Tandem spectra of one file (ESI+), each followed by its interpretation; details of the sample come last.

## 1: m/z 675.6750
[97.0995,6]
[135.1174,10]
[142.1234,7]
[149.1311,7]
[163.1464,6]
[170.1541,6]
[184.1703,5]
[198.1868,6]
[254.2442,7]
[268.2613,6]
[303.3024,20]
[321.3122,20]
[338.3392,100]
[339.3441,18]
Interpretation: The ion at 338.3392 would be the monomer if this is a proton-bound dimer. Small ions: 170.1541 C10H20NO+. RT 9.8 min.

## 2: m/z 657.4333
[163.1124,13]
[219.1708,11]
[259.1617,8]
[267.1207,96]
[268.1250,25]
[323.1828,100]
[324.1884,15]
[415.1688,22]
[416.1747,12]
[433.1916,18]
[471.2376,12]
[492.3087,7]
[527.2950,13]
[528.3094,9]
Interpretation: Ion formula probably C39H61O8+. Another ion of the same compound would help confirm this. RT 8.4 min.

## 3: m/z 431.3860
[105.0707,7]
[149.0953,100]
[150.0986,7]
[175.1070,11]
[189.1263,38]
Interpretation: Ion formula probably C29H51O2+. Another ion of the same compound would help confirm this. RT 8.3 min.
Peaks: 149.0953 = C10H13O+; 189.1263 = C13H17O+

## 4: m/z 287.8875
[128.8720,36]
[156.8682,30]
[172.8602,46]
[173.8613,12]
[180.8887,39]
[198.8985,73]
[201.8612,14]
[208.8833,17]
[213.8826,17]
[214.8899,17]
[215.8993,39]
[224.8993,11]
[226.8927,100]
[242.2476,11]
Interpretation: Likely inorganic or metal-containing ion. RT 13.4 min.

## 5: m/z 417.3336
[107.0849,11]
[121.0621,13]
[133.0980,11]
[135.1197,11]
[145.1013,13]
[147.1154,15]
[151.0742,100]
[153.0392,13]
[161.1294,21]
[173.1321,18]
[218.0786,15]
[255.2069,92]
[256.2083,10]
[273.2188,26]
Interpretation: The ion is C27H45O3+. Some main peaks are unassigned, so the spectrum may be mixed. RT 9.1 min.

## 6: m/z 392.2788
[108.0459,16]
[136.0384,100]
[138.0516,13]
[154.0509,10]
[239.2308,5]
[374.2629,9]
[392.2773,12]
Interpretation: Ion formula probably C23H38NO4+. A better scan would help confirm this. RT 8.7 min.
Peaks: 136.0384 = C7H6NO2+; 392.2773 = C23H38NO4+ (precursor)

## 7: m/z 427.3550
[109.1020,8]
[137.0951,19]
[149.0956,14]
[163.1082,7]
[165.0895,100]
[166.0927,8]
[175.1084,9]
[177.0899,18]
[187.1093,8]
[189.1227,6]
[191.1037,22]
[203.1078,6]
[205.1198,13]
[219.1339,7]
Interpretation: The ion is C29H47O2+. A better scan would help confirm this. RT 8.6 min.

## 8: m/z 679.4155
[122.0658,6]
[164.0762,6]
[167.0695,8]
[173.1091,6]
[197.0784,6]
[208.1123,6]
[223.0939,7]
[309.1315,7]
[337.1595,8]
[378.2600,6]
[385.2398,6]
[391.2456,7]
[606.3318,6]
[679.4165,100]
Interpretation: Ion formula probably C39H60NaO8+. Another ion of the same compound would help confirm this. RT 8.4 min.

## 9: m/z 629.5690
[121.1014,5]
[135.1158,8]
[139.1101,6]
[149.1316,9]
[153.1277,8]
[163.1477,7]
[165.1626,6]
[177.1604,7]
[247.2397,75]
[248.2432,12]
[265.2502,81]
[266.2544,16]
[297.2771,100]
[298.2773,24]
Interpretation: Small ions: 163.1477 C12H19+, 149.1316 C11H17+, 135.1158 C10H15+, 121.1014 C9H13+. RT 8.6 min.

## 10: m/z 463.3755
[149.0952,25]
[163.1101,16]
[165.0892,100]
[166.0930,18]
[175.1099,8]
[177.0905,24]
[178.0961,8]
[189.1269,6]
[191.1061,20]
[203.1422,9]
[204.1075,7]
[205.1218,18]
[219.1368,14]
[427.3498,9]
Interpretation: C29H51O4+; most likely C29H50O4 as [M+H]+. No structure assigned. Some main peaks are unassigned, so the spectrum may be mixed. RT 8.6 min.

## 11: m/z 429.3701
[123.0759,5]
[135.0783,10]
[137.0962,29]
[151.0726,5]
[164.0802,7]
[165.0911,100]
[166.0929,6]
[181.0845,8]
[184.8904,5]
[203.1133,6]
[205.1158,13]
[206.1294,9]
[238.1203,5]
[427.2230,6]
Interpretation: Small ions: 165.0911 C10H13O2+, 137.0962 C9H13O+. Tentative formulas, best first: C29H49O2+ 0.41. RT 9.4 min.

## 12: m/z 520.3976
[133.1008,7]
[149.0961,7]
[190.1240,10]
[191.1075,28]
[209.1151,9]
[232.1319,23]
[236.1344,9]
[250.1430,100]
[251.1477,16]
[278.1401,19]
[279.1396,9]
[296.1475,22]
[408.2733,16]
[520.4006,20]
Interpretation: Ion formula probably C31H54NO5+. A better scan would help confirm this. RT 10.1 min.
Peaks: 133.1008 = C10H13+; 149.0961 = C10H13O+; 232.1319 = C14H18NO2+; 250.1430 = C14H20NO3+; 296.1475 = C15H22NO5+; 408.2733 = C23H38NO5+; 520.4006 = C31H54NO5+ (precursor)

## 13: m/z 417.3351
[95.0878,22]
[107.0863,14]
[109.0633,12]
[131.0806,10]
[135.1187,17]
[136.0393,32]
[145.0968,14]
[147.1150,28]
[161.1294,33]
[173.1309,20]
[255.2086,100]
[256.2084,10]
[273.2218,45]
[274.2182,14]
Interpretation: Ion formula probably C27H45O3+. A better scan would help confirm this. RT 9.0 min.

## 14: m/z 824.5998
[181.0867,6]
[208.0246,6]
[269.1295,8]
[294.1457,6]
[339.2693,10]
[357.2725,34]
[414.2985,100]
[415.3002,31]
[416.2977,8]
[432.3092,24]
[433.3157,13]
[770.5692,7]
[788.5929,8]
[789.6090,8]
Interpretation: Ion formula probably C50H82NO8+. RT 8.4 min.
Peaks: 414.2985 = C26H40NO3+; 432.3092 = C26H42NO4+; 433.3157 = C23H45O7+; 770.5692 = C50H76NO5+ (3 H2O lost)

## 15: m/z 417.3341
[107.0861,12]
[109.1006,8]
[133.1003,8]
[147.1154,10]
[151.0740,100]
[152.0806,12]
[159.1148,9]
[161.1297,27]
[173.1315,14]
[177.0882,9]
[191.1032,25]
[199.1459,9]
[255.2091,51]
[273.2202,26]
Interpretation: The ion is C27H45O3+. A better scan would help confirm this. RT 9.1 min.
Peaks: 107.0861 = C8H11+; 109.1006 = C8H13+; 133.1003 = C10H13+; 151.0740 = C9H11O2+; 173.1315 = C13H17+; 255.2091 = C19H27+; 273.2202 = C19H29O+
Chance of each structure for C27H44O3 [M+H]+: CC1=C(CCC(C)CO)OC2CC3C4CCC5CC(O)CCC5(C)C4CCC3(C)C12 (0.12); Tigogenin, CC1CCC2(OC1)OC1CC3C4CCC5CC(O)CCC5(C)C4CCC3(C)C1C2C (0.09); CC1CCC2(OC1)OC1CC3C4CCC5CCC(O)CC5(C)C4CCC3(C)C1C2C (0.03); CC1CCC2(OC1)OC1CC3C4CCC5CCCCC5(C)C4CC(O)C3(C)C1C2C (0.03); none of these (0.73)

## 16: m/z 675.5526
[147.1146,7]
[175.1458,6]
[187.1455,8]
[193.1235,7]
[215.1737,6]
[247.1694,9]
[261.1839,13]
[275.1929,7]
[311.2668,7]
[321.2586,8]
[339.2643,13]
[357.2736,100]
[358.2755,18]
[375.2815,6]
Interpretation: Ion formula probably C42H75O6+. A better scan would help confirm this. Some main peaks are unassigned, so the spectrum may be mixed. RT 10.6 min.

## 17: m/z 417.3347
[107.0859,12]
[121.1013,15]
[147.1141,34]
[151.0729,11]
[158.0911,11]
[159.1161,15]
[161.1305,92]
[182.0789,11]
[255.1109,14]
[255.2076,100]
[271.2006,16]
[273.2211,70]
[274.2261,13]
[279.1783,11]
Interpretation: Ion formula probably C27H45O3+. A better scan would help confirm this. Some main peaks are unassigned, so the spectrum may be mixed. RT 9.2 min.

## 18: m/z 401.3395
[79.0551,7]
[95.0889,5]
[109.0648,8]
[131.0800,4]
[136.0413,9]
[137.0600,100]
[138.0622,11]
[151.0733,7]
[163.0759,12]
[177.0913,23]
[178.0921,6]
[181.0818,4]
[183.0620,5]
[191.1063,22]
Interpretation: Ion formula probably C27H45O2+. A better scan would help confirm this. RT 8.8 min.
Peaks: 109.0648 = C7H9O+; 137.0600 = C8H9O2+; 177.0913 = C11H13O2+; 191.1063 = C12H15O2+
Chance of each structure for C27H44O2 [M+H]+: CC(=CCCC1(C)CCc2cc(O)cc(C)c2O1)CCCC(C)CCCC(C)C (0.35); 2,8-dimethyl-2-(2,8,12-trimethyltridecyl)chromen-6-ol, Cc1cc(O)cc2c1OC(C)(CC(C)CCCCCC(C)CCCC(C)C)C=C2 (0.03); none of these (0.62)

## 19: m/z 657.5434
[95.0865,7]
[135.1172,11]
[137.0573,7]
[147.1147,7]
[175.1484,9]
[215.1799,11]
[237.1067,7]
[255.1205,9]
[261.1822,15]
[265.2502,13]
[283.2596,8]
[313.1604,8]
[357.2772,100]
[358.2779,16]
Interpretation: Tentatively CCCCCCCCC=CCCCCCCCC(=O)OC1CCC2(C)C(CCC3C2CC(O)C2(C)C(C(C)CCC(=O)O)CCC32)C1 or a related isomer (C42H72O5, [M+H]+). A better scan would help confirm this. RT 10.3 min.
Peaks: 135.1172 = C10H15+; 175.1484 = C13H19+; 357.2772 = C24H37O2+
Chance of each structure for C42H72O5 [M+H]+: CCCCCCCCC=CCCCCCCCC(=O)OC1CCC2(C)C(CCC3C2CC(O)C2(C)C(C(C)CCC(=O)O)CCC32)C1 (0.14); CCCCCCCCC=CCCCCCCCC(=O)OC1CCC2(C)C(C1)CC(O)C1C2CCC2(C)C(C(C)CCC(=O)O)CCC12 (in silico) (0.05); CCCCCCCCC=CCCCCCCCC(=O)OC1CC2CC(O)CCC2(C)C2CCC3(C)C(C(C)CCC(=O)O)CCC3C12 (0.04); none of these (0.77)

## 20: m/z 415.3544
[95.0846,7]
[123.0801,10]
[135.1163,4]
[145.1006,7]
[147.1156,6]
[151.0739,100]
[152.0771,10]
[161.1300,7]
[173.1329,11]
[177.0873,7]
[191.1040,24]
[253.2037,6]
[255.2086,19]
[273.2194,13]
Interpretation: Small ions: 145.1006 C11H13+, 123.0801 C8H11O+, 95.0846 C7H11+. RT 9.1 min.

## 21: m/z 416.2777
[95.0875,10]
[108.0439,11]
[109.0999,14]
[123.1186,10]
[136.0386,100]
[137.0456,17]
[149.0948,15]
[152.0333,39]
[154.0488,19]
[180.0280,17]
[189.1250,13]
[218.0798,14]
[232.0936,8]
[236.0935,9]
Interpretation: C25H38NO4+; most likely C25H37NO4 as [M+H]+. No structure assigned. Class: Benzene and substituted derivatives. A better scan would help confirm this. RT 8.4 min.
Peaks: 108.0439 = C6H6NO+; 109.0999 = C8H13+; 136.0386 = C7H6NO2+; 149.0948 = C10H13O+; 152.0333 = C7H6NO3+; 154.0488 = C7H8NO3+; 180.0280 = C8H6NO4+; 218.0798 = C12H12NO3+

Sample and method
The study covers: Homo sapiens, Bacteria
Instrument: Orbitrap Fusion
Preparation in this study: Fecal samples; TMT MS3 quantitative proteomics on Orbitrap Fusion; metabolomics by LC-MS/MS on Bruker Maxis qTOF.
Dataset: UC Severity Multiomics MSV000082094
Accession: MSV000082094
